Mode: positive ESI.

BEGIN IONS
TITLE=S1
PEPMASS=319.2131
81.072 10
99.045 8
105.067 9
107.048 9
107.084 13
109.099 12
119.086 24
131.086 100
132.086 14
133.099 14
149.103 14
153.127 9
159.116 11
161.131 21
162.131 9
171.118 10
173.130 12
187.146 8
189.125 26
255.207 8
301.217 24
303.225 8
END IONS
Tentative composition C16H31O6+. This spectrum alone may not be enough to confirm it. (p = 0.62). It comes off at 581 s.
Peak formulas, by exact mass: 189.125 = C13H17O+ loss of C3H14O5; 171.118 = C13H15+ loss of C3H16O6; 161.131 = C12H17+ loss of C4H14O6; 159.116 = C12H15+ loss of C4H16O6; 153.127 = C10H17O+ loss of C6H14O5; 133.099 = C10H13+ loss of C6H18O6; 131.086 = C10H11+ loss of C6H20O6; 119.086 = C9H11+; 107.084 = C8H11+; 107.048 = C7H7O+; 99.045 = C5H7O2+; 81.072 = C6H9+

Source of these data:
Sample origin: Eremophila rotundifolia
MS platform: micrOTOF-Q II
Preparation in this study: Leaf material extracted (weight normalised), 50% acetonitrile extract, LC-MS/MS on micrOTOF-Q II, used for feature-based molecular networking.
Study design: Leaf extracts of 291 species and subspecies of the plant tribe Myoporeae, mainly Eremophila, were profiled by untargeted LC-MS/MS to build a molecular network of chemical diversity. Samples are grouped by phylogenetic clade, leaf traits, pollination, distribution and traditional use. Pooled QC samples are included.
Run details: material: leaf extract; phylogenetic clade: h11; setting: eremean
Data set: Plant tribe Myoporeae: 291 species and subspecies
Repository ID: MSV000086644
